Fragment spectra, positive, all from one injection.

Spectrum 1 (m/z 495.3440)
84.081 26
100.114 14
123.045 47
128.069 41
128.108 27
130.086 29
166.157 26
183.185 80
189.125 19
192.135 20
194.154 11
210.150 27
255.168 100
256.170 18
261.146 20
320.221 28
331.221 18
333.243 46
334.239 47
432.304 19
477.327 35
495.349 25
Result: Best ion formula, uncertain: C27H47N2O6+. Retention time: 5.7 min.

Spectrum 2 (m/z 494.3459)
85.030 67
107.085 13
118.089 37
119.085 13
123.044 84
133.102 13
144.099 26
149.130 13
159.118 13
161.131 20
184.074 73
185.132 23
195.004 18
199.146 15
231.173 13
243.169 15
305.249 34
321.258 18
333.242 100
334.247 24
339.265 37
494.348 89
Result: By mass alone: 133.102 C10H13+, 123.044 C7H7O2+, 119.085 C9H11+, 107.085 C8H11+. Retention time: 6.1 min.

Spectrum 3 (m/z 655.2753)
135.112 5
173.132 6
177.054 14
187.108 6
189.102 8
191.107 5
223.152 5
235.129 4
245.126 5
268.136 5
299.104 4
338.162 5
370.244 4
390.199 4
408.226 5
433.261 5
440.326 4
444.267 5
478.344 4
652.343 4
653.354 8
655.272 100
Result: Best ion formula, uncertain: C36H39N4O8+. Retention time: 5.5 min.
Annotated peaks: 135.112 C5H15N2O2+; 173.132 C13H17+; 177.054 C10H9O3+; 187.108 C8H15N2O3+; 189.102 C11H13N2O+; 191.107 C12H15O2+; 235.129 C9H19N2O5+; 299.104 C16H15N2O4+; 338.162 C20H22N2O3+•; 408.226 C24H30N3O3+; 655.272 C36H39N4O8+ precursor

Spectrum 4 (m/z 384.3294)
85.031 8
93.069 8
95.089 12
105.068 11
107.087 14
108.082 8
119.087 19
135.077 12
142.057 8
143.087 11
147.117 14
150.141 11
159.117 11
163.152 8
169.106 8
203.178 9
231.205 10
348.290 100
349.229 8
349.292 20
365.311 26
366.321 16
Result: Mass differences fit H2O to 366.321. By mass alone: 159.117 C12H15+, 147.117 C11H15+. Retention time: 5.3 min.

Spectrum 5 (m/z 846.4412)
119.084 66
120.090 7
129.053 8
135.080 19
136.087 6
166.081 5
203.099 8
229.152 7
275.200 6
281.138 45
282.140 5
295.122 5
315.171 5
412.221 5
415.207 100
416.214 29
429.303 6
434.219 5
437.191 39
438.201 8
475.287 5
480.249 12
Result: Best ion formula, uncertain: C48H64NO12+. Another ion of the same compound would help confirm this. Retention time: 6.0 min.
Annotated peaks: 129.053 C6H9O3+; 135.080 C9H11O+; 275.200 C18H27O2+; 281.138 C15H21O5+; 415.207 C31H27O+; 434.219 C23H32NO7+; 437.191 C33H25O+; 480.249 C29H36O6+•

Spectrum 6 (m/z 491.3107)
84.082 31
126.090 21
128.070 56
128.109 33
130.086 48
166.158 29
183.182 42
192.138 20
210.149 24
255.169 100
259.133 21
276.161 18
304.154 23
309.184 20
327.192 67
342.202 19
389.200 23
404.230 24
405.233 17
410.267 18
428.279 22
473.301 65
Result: Best ion formula, uncertain: C27H43N2O6+. Retention time: 5.2 min.
Annotated peaks: 126.090 C7H12NO+; 128.070 C6H10NO2+; 130.086 C6H12NO2+; 166.158 C11H20N+; 192.138 C12H18NO+; 210.149 C12H20NO2+; 255.169 C13H23N2O3+; 259.133 C16H19O3+; 304.154 C17H22NO4+; 327.192 C16H27N2O5+; 342.202 C18H30O6+•; 404.230 C22H32N2O5+•; 410.267 C26H36NO3+ loss of CH7NO3; 428.279 C26H38NO4+ loss of CH5NO2; 473.301 C27H41N2O5+ loss of H2O

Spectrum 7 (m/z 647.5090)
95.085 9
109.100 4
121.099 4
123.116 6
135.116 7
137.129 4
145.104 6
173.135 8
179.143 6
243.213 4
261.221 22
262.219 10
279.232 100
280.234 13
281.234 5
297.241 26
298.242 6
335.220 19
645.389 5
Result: Best ion formula, uncertain: C36H71O9+. This scan alone may not settle the call. Retention time: 6.1 min.
Annotated peaks: 95.085 C7H11+; 123.116 C9H15+; 135.116 C10H15+; 179.143 C12H19O+; 261.221 C18H29O+; 279.232 C18H31O2+; 297.241 C18H33O3+; 335.220 C20H31O4+
Ranked candidates for C36H70O9 [M+H]+: O=C(O)CCCCCCCC(O)C(O)CCCCCCCCOC(=O)CCCCCCCC(O)C(O)CCCCCCCCO, p=0.11; other, p=0.89

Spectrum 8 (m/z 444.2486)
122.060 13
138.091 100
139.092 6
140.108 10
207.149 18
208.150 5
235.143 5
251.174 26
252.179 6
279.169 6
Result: Tentative formulas, best first: C24H34N3O5+ (score 0.22, explains 74%). Retention time: 5.1 min.

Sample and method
Species: Mus musculus
Mass spectrometer: maXis
Preparation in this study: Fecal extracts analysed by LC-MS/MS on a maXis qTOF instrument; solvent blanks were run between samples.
Sample: method: maXis qTOF, LC-MS/MS; time: before antibiotics; treatment: antibiotics (ampicillin, vancomycin, neomycin, metronidazole) and bile acid gavage; material: feces
Data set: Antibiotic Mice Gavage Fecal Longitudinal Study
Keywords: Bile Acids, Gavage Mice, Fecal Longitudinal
